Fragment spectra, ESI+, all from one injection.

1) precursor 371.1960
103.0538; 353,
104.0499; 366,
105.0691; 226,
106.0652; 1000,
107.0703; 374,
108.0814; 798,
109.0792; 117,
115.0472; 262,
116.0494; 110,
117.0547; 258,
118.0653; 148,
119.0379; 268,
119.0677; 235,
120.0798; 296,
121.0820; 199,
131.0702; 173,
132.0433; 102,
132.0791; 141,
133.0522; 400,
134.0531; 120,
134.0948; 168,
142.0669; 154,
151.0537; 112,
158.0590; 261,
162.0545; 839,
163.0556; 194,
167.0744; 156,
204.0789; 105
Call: C21H27N2O4+; most likely C21H26N2O4 as [M+H]+. No structure assigned. RT 1169 s.
Peak assignments: 103.0538 C8H7+ | 104.0499 C7H6N+ | 105.0691 C8H9+ | 106.0652 C7H8N+ | 117.0547 C5H9O3+ | 118.0653 C8H8N+ | 120.0798 C8H10N+ | 131.0702 C6H11O3+ | 132.0433 C8H6NO+ | 133.0522 C8H7NO+• | 151.0537 C12H7+ | 158.0590 C10H8NO+ | 162.0545 C9H8NO2+

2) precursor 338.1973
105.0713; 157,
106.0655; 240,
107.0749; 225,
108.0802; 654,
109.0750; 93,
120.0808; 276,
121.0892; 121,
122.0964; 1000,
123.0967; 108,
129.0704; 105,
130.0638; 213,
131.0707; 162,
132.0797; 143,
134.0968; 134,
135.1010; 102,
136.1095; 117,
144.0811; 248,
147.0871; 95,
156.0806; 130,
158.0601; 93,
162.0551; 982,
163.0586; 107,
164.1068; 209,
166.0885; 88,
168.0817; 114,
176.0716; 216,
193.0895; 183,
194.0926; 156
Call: Small ions: 164.1068 C10H14NO+, 135.1010 C6H15O3+, 132.0797 C9H10N+, 122.0964 C8H12N+, 120.0808 C8H10N+, 108.0802 C7H10N+. Often a marker: 120.0808 (phenylalanine immonium); isomers are possible. RT 1169 s.

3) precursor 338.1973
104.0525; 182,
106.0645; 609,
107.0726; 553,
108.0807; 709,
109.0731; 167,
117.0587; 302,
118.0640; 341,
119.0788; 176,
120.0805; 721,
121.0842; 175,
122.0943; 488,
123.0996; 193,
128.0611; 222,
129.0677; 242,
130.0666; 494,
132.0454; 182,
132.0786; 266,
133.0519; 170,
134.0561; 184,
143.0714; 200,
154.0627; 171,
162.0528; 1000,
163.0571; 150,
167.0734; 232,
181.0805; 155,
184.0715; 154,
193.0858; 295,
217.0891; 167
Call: Small ions: 120.0805 C8H10N+, 108.0807 C7H10N+, 106.0645 C7H8N+. Often a marker: 120.0805 (phenylalanine immonium); isomers are possible. RT 1170 s.

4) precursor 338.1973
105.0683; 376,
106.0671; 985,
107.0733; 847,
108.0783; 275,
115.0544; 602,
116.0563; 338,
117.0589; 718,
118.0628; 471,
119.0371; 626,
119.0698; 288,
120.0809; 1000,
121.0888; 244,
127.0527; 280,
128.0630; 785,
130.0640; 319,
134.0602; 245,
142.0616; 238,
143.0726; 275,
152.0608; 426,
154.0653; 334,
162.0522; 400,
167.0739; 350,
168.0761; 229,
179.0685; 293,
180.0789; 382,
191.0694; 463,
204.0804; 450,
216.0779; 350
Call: Small ions: 119.0698 C5H11O3+. RT 1170 s.

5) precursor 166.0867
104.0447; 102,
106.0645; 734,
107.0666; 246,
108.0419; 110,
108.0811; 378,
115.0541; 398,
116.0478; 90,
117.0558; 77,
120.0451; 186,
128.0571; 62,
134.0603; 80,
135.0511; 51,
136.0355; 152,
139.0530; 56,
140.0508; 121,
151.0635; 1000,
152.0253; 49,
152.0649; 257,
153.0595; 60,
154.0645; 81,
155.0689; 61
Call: Losses from the precursor: C2H6O to 120.0451, C2H4O2 to 106.0645. Small ions: 106.0645 C7H8N+. RT 1170 s.

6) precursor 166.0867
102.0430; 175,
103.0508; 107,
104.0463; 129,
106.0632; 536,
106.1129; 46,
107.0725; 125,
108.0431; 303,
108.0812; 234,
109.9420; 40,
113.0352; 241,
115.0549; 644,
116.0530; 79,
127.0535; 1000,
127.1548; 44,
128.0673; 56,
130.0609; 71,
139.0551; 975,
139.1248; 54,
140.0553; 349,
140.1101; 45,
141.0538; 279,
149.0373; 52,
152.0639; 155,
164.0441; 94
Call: No annotation. RT 1171 s.

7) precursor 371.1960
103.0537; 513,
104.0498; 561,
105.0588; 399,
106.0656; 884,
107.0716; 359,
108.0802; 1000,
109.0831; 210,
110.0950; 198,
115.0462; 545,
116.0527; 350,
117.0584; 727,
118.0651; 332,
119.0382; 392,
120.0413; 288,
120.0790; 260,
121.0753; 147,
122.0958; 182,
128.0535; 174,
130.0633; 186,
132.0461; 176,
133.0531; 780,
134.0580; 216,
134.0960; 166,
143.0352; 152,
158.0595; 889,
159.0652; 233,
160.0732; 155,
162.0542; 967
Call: C21H27N2O4+; most likely C21H26N2O4 as [M+H]+. No structure assigned. A better scan would help confirm this. RT 1174 s.
Peak assignments: 103.0537 C8H7+ | 104.0498 C7H6N+ | 106.0656 C7H8N+ | 108.0802 C7H10N+ | 118.0651 C8H8N+ | 121.0753 C7H9N2+ | 122.0958 C8H12N+ | 134.0960 C9H12N+ | 143.0352 C9H5NO+• | 158.0595 C10H8NO+ | 162.0542 C9H8NO2+

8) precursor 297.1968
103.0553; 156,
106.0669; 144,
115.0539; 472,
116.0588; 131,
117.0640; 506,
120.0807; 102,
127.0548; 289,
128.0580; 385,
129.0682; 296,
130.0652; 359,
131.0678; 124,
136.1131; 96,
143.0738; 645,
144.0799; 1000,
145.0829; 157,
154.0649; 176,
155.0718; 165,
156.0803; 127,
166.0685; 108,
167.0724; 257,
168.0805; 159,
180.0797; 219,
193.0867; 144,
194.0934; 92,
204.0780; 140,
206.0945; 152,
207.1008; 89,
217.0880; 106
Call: C19H25N2O+; most likely C19H24N2O as [M+H]+. No structure assigned. RT 1175 s.

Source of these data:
Species: Mostuea brunonis
Acquired on: Agilent 6530 QTOF
Preparation in this study: Stem alkaloid extract analysed on an Agilent 6530 QTOF.
Sample: method: Agilent 6530 QTOF; material: stem; extract: alkaloid extract
Study: Mostuea brunonis stem alkaloid extract
